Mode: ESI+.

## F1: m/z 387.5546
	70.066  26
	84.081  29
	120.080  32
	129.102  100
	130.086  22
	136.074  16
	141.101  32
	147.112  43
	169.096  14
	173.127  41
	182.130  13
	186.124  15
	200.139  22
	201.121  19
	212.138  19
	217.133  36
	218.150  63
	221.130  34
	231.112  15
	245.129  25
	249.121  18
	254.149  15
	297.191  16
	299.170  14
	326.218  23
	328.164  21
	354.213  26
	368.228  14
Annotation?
Low-mass fragments fit 147.112 C6H15N2O2+, 120.080 C8H10N+, 84.081 C5H10N+. Often a marker: 120.080 (phenylalanine immonium), 84.081 (lysine or pipecolate immonium); isomers are possible. It comes off at 3.5 min.

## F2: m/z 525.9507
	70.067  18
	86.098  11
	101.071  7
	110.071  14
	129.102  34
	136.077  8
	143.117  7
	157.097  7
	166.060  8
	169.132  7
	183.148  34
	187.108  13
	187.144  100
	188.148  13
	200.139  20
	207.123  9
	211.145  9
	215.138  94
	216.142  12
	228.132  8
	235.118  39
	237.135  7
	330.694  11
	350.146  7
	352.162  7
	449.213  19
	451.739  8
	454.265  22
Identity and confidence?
Low-mass fragments fit 101.071 C4H9N2O+. It comes off at 3.6 min.

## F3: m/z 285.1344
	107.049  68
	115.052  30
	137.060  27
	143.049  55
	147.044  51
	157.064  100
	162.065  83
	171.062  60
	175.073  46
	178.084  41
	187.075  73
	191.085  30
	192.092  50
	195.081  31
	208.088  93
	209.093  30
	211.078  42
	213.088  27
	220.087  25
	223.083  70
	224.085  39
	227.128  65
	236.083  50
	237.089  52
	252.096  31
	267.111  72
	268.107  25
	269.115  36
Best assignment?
Likely calcium adduct ion: CaC11H26O4Na+. Confidence 0.55. It comes off at 3.7 min.

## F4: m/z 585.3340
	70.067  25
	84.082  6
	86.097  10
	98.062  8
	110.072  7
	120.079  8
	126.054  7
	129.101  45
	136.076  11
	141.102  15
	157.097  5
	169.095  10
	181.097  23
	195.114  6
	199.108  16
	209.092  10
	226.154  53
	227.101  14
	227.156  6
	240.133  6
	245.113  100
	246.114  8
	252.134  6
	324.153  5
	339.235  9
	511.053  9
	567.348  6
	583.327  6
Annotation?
Low-mass fragments fit 86.097 C5H12N+, 84.082 C5H10N+. It comes off at 3.7 min.

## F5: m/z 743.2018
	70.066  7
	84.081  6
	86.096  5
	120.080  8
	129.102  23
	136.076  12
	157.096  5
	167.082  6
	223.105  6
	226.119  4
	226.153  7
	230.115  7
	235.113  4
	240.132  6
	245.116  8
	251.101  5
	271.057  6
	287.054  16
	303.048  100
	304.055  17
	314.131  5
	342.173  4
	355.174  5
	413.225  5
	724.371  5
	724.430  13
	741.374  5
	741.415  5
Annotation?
Low-mass fragments fit 136.076 C8H10NO+, 86.096 C5H12N+, 84.081 C5H10N+, 70.066 C4H8N+. It comes off at 3.7 min.

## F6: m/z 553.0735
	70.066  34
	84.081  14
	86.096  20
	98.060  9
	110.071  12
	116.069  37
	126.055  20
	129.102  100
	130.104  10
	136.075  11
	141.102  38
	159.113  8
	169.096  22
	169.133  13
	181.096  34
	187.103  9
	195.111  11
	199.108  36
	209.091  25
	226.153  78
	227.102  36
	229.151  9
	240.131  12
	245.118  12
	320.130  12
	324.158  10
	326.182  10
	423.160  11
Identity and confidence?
Low-mass fragments fit 126.055 C6H8NO2+, 116.069 C5H10NO2+, 86.096 C5H12N+, 84.081 C5H10N+. Often a marker: 86.096 (leucine or isoleucine immonium); isomers are possible. It comes off at 3.7 min.

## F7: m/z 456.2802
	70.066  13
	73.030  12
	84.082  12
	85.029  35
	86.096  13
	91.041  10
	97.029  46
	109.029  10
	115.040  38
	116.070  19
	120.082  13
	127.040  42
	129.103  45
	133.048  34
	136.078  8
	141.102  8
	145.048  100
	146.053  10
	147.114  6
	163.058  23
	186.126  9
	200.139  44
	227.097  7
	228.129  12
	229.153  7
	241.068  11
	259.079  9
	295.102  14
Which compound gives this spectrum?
C20H42NO10+; most likely C20H38O10 as [M+NH4]+. No structure assigned. Likely class: Fatty Acyls. Confidence 0.80. It comes off at 3.8 min.
Possible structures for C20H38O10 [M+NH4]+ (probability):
- CCCCCCCCCOC1OC(COC2OCC(O)C(O)C2O)C(O)C(O)C1O (in silico) 0.12
- CCCCCCCCOC1OC(COC2OC(C)C(O)C(O)C2O)C(O)C(O)C1O 0.11
- CCCCCCCCOC1OC(COC2OC(CO)C(O)CC2O)C(O)C(O)C1O 0.06
- something else 0.71
Peak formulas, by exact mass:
- 85.029 C4H5O2+
- 97.029 C5H5O2+
- 109.029 C6H5O2+
- 115.040 C5H7O3+
- 127.040 C6H7O3+
- 133.048 C5H9O4+
- 145.048 C6H9O4+
- 186.126 C13H16N+
- 241.068 C11H13O6+

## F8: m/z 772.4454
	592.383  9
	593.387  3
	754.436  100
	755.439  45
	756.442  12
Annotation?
C39H66NO14+; most likely C39H65NO14 as [M+H]+. No structure assigned. Confidence 0.77. It comes off at 3.8 min.
Peak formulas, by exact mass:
- 592.383 C33H54NO8+
- 754.436 C39H64NO13+ (H2O lost)

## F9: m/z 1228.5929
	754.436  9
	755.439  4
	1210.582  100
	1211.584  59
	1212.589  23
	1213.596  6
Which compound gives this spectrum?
C56H94NO28+; most likely C56H93NO28 as [M+H]+. No structure assigned. Likely class: Steroids and steroid derivatives. Confidence 0.75. It comes off at 3.8 min.
Peak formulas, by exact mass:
- 1210.582 C56H92NO27+ (H2O lost)
- 1211.584 C56H93NO27+•

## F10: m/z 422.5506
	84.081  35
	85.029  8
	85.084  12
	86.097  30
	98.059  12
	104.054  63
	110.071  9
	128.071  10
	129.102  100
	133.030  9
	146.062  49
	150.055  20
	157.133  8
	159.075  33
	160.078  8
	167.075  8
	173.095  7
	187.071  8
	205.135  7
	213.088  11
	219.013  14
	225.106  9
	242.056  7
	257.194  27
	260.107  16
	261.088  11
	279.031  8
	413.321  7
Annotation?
Low-mass fragments fit 128.071 C6H10NO2+, 86.097 C5H12N+, 85.029 C4H5O2+, 84.081 C5H10N+. Often a marker: 86.097 (leucine or isoleucine immonium), 84.081 (lysine or pipecolate immonium); isomers are possible. It comes off at 3.8 min.

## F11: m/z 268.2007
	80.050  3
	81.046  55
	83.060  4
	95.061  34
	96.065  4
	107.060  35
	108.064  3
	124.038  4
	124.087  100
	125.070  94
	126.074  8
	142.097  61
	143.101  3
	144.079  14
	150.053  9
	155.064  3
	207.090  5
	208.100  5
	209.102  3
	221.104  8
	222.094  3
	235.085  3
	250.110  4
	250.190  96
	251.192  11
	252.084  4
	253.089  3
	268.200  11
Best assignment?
Tentatively CCCCCCCC(=O)NC(CO)Cc1cnc[nH]1 (C14H25N3O2, [M+H]+). Likely class: Fatty Acyls. Confidence 0.63. It comes off at 3.8 min.
Possible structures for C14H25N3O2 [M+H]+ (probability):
- CCCCCCCC(=O)NC(CO)Cc1cnc[nH]1 0.63
- something else 0.37
Peak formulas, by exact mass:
- 81.046 C4H5N2+
- 95.061 C5H7N2+
- 107.060 C6H7N2+
- 124.087 C6H10N3+
- 125.070 C6H9N2O+
- 142.097 C6H12N3O+
- 144.079 C10H10N+
- 250.190 C14H24N3O+ (H2O lost)
- 268.200 precursor

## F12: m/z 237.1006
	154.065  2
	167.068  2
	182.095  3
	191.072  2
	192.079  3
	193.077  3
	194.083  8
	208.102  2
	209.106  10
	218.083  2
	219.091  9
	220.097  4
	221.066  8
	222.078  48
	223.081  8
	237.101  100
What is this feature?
Tentatively 7,12-dihydro-6H-indolo[2,3-a]quinolizin-4-one, O=c1cccc2n1CCc1c-2[nH]c2ccccc12 (C15H12N2O, [M+H]+). Confidence 0.53. It comes off at 3.9 min.
Possible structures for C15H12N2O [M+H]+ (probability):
- 7,12-dihydro-6H-indolo[2,3-a]quinolizin-4-one, O=c1cccc2n1CCc1c-2[nH]c2ccccc12 0.53
- CN1c2cccc3c2N2c4c(cccc4O3)CC12 0.03
- something else 0.44
Peak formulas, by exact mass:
- 154.065 C11H8N+ (C4H5NO lost)
- 182.095 C13H12N+ (C2HNO lost)
- 192.079 C14H10N+ (CH3NO lost)
- 193.077 C13H9N2+ (C2H4O lost)
- 194.083 C13H10N2+•
- 209.106 C14H13N2+ (CO lost)
- 219.091 C15H11N2+ (H2O lost)
- 222.078 C14H10N2O+•
- 237.101 precursor

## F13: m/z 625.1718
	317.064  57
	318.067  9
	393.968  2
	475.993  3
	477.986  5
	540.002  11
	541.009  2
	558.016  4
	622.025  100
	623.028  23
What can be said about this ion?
The ion is C28H33O16+. Some main peaks are unassigned, so the spectrum may be mixed. It comes off at 4.0 min.

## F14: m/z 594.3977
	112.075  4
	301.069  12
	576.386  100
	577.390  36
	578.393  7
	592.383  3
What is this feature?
Best ion formula, uncertain: C33H56NO8+. Likely class: Steroids and steroid derivatives. Confidence 0.77. It comes off at 4.1 min.
Peak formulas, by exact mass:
- 112.075 C6H10NO+
- 301.069 C16H13O6+
- 576.386 C33H54NO7+ (H2O lost)

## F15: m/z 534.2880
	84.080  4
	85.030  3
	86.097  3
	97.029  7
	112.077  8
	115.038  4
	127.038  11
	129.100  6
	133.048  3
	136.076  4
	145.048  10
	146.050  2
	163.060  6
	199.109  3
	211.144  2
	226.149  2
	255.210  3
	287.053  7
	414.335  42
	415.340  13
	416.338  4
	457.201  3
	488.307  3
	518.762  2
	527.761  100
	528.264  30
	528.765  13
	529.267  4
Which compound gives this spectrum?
Best ion formula, uncertain: C25H44NO11+. Some main peaks are unassigned, so the spectrum may be mixed. It comes off at 4.1 min.

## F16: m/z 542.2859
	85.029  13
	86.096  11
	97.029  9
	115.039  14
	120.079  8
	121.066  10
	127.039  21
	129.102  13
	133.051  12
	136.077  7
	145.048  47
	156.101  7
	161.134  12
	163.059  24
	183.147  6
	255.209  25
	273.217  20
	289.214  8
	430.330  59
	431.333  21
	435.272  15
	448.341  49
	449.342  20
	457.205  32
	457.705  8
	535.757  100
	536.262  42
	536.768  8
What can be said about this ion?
Low-mass fragments fit 121.066 C8H9O+, 115.039 C5H7O3+, 97.029 C5H5O2+, 86.096 C5H12N+, 85.029 C4H5O2+. It comes off at 4.1 min.

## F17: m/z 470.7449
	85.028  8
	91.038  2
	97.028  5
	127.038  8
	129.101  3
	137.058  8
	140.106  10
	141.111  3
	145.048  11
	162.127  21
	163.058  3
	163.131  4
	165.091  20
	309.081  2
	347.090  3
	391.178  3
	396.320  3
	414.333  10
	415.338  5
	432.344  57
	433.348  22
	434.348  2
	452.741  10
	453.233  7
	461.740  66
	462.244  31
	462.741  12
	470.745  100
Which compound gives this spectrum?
Low-mass fragments fit 162.127 C11H16N+, 85.028 C4H5O2+. It comes off at 4.2 min.

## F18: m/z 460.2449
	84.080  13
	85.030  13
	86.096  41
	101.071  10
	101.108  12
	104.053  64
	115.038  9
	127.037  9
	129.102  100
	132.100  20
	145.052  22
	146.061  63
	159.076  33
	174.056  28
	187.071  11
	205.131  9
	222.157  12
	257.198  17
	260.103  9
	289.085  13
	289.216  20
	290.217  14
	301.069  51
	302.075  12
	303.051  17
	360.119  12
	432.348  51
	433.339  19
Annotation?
Low-mass fragments fit 101.108 C5H13N2+, 101.071 C4H9N2O+, 86.096 C5H12N+, 84.080 C5H10N+. Often a marker: 86.096 (leucine or isoleucine immonium); isomers are possible. It comes off at 4.2 min.

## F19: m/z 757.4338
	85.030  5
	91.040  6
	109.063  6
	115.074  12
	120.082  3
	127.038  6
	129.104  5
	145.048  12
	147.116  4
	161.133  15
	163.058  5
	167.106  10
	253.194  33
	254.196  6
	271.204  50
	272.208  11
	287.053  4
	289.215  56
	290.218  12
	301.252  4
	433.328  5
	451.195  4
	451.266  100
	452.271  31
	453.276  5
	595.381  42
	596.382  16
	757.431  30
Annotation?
Tentatively CC1CCC2(OC1)OC1CC3C4CC(OC5OC(CO)C(OC6OC(CO)C(O)C(O)C6O)C(O)C5O)C5CC(O)CCC5(C)C4CCC3(C)C1C2C or a related isomer (C39H64O14, [M+H]+). Likely class: Steroids and steroid derivatives. Confidence 0.51. It comes off at 4.2 min.
Peak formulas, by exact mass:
- 91.040 C3H7O3+
- 115.074 C6H11O2+
- 127.038 C6H7O3+
- 145.048 C6H9O4+
- 147.116 C11H15+
- 161.133 C12H17+
- 167.106 C10H15O2+
- 253.194 C19H25+
- 271.204 C19H27O+
- 287.053 C15H11O6+
- 289.215 C19H29O2+
- 433.328 C27H45O4+
- 451.266 C25H39O7+
- 595.381 C33H55O9+
- 757.431 precursor

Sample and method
Source given for the study: food metagenome
MS platform: maXis
Method: C18 RP-UHPLC, positive polarity, Bruker maXis Impact
Extract: ethanol
Material: chicken from butter chicken dish, Indian
Title: GFOP - Food - Plate5 meat
